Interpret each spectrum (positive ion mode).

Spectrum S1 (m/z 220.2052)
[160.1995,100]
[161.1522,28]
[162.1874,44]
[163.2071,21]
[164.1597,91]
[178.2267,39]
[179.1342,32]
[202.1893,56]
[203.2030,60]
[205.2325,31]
Best ion formula, uncertain: C15H26N+. This scan alone may not settle the call. Some main peaks are unassigned, so the spectrum may be mixed. RT 5334 s.

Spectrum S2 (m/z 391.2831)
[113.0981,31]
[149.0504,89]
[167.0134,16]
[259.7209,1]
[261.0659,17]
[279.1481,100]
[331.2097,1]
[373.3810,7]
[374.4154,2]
Best ion formula, uncertain: C24H39O4+. This scan alone may not settle the call. Some main peaks are unassigned, so the spectrum may be mixed. RT 5339 s.

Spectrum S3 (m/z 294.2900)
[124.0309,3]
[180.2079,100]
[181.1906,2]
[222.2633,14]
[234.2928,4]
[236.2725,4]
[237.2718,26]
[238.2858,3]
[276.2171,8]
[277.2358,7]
The ion is C18H36N3+. This scan alone may not settle the call. Some main peaks are unassigned, so the spectrum may be mixed. RT 5305 s.

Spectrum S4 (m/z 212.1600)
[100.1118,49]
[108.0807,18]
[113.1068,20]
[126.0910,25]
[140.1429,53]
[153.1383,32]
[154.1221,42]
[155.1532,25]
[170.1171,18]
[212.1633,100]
Small ions: 100.1118 C6H14N+. No confident formula. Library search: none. RT 5348 s.

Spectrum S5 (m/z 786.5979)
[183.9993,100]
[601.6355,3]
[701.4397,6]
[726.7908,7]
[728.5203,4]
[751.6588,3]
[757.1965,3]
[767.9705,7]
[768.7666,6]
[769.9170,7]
Best ion formula, uncertain: C44H85NO8P+. Estimated probability 0.89. RT 5391 s.
Fragment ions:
- 183.9993 C3H7NO6P+

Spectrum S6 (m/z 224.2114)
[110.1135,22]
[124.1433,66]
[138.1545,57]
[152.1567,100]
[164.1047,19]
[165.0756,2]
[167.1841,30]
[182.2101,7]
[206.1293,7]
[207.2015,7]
The ion is C13H26N3+. This scan alone may not settle the call. Some main peaks are unassigned, so the spectrum may be mixed. RT 5360 s.

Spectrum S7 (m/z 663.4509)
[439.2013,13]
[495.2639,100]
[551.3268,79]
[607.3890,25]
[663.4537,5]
[M+H]+ of C42H63O4P, probably Tris(2,4-di-tert-butylphenyl)phosphate, CC(C)(C)c1ccc(OP(=O)(Oc2ccc(C(C)(C)C)cc2C(C)(C)C)Oc2ccc(C(C)(C)C)cc2C(C)(C)C)c(C(C)(C)C)c1. Estimated probability 0.80. RT 5351 s.
Ranked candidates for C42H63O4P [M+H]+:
- 0.80 Tris(2,4-di-tert-butylphenyl)phosphate, CC(C)(C)c1ccc(OP(=O)(Oc2ccc(C(C)(C)C)cc2C(C)(C)C)Oc2ccc(C(C)(C)C)cc2C(C)(C)C)c(C(C)(C)C)c1
- 0.04 tris(3,5-ditert-butylphenyl) phosphate, CC(C)(C)c1cc(OP(=O)(Oc2cc(C(C)(C)C)cc(C(C)(C)C)c2)Oc2cc(C(C)(C)C)cc(C(C)(C)C)c2)cc(C(C)(C)C)c1
- 0.16 none of these
Fragment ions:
- 439.2013 C26H32O4P+
- 495.2639 C30H40O4P+
- 551.3268 C34H48O4P+
- 607.3890 C38H56O4P+ (C4H8 lost)
- 663.4537 C42H64O4P+ precursor

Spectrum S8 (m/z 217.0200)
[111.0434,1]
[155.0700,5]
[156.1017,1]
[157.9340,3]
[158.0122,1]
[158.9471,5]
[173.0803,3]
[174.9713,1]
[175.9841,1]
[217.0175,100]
No confident formula. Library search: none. RT 5374 s.

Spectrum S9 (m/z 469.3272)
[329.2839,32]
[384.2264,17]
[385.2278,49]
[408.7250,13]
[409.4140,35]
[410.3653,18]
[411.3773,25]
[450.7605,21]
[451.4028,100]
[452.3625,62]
Best ion formula, uncertain: C28H46NaO4+. This scan alone may not settle the call. RT 5333 s.

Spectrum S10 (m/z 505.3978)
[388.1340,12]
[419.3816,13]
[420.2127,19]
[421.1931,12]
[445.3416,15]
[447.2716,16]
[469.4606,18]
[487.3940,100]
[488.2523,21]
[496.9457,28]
Best ion formula, uncertain: C30H53N2O4+. RT 5311 s.

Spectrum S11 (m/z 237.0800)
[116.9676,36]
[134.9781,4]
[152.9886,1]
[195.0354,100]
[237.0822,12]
Likely calcium adduct ion: CaC8H21O3S+. Estimated probability 0.93. RT 5314 s.

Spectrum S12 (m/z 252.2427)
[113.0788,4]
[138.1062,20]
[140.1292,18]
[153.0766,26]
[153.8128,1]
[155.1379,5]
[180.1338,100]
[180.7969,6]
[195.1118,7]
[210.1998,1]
The ion is C15H30N3+. This scan alone may not settle the call. Some main peaks are unassigned, so the spectrum may be mixed. RT 5372 s.

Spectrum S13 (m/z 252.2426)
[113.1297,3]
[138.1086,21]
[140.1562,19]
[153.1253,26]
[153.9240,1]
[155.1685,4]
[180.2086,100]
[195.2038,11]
The ion is C15H30N3+. This scan alone may not settle the call. Some main peaks are unassigned, so the spectrum may be mixed. RT 5307 s.

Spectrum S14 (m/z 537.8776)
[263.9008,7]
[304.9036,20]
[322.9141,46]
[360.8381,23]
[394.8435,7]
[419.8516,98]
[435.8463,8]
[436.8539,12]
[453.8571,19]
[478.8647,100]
Reads as inorganic or metal-containing ion. Estimated probability 0.80. RT 5366 s.

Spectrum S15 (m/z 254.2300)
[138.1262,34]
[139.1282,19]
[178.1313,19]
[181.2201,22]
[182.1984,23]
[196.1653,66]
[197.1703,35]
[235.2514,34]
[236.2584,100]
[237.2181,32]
Best ion formula, uncertain: C15H29N2O+. What was isolated is the M+1 isotope of that ion. RT 5349 s.

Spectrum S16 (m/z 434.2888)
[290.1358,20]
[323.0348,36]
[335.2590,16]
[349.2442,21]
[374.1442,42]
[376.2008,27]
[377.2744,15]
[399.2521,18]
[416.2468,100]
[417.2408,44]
Best ion formula, uncertain: C25H40NO5+. This scan alone may not settle the call. Some main peaks are unassigned, so the spectrum may be mixed. RT 5328 s.

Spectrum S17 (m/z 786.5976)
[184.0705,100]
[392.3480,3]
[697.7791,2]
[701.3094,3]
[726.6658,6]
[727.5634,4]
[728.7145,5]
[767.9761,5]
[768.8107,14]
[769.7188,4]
Best ion formula, uncertain: C44H85NO8P+. RT 5325 s.

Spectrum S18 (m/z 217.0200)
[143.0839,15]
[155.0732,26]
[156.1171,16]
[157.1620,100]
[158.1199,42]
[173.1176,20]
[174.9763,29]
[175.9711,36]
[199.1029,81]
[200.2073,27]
No confident formula. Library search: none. RT 5309 s.

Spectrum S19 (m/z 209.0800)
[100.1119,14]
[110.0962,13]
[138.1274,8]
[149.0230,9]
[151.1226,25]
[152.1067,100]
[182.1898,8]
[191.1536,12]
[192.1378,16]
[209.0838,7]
Best ion formula, uncertain: C11H13O4+. This scan alone may not settle the call. RT 5369 s.

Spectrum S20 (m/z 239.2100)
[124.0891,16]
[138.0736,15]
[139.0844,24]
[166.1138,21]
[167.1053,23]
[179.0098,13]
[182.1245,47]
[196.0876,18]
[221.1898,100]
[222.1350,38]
The ion is C14H27N2O+. This scan alone may not settle the call. Some main peaks are unassigned, so the spectrum may be mixed. RT 5341 s.

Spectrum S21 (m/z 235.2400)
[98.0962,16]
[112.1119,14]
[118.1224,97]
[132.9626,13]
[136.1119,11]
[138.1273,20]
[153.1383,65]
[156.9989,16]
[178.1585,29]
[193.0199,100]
The ion at 118.1224 would be the monomer if this is a proton-bound dimer. No confident formula. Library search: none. RT 5326 s.

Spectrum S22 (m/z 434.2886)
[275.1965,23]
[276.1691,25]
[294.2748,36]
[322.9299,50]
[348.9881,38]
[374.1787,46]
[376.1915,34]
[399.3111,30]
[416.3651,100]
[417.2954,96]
Best ion formula, uncertain: C25H40NO5+. Some main peaks are unassigned, so the spectrum may be mixed. RT 5393 s.

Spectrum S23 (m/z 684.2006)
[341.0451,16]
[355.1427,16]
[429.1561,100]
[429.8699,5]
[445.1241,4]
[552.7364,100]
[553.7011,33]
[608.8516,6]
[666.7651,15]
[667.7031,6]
Reads as siloxane background ion. This scan alone may not settle the call. Estimated probability 0.93. RT 5386 s.

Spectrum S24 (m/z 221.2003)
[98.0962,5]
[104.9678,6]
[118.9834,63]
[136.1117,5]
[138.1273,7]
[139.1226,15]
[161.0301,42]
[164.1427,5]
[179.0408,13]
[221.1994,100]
Best ion formula, uncertain: C14H25N2+. This ion alone may not settle the call. RT 5397 s.

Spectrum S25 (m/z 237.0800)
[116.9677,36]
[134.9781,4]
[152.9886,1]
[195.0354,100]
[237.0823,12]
Likely calcium adduct ion: CaC8H21O3S+. Estimated probability 0.93. RT 5379 s.

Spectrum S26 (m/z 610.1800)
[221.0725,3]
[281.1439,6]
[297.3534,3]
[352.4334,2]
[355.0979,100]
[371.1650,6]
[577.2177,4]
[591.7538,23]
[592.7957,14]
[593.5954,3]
Reads as siloxane background ion. This scan alone may not settle the call. Estimated probability 0.93. RT 5368 s.

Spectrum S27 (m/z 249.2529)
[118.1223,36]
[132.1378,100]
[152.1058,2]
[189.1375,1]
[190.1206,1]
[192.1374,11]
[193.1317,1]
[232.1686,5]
Small ions: 132.1378 C7H18NO+, 118.1223 C6H16NO+. No confident formula. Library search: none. RT 5341 s.

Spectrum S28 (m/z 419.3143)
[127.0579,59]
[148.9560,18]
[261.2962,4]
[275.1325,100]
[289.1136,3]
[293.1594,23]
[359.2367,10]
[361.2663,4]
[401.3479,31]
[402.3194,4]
Best ion formula, uncertain: C26H43O4+. This scan alone may not settle the call. Some main peaks are unassigned, so the spectrum may be mixed. RT 5361 s.

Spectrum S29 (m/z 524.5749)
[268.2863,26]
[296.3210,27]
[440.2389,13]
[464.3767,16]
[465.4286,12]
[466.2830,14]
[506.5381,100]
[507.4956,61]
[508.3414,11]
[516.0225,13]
Best ion formula, uncertain: C35H74NO+. RT 5356 s.

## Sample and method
Source: Homo sapiens
Instrument: LTQ Orbitrap Velos
Preparation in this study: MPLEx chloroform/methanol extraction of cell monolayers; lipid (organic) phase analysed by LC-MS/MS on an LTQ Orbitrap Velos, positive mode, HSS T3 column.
Time: 24 h
Material: primary human airway epithelial cells
Treatment: icMERS-CoV infection
Method: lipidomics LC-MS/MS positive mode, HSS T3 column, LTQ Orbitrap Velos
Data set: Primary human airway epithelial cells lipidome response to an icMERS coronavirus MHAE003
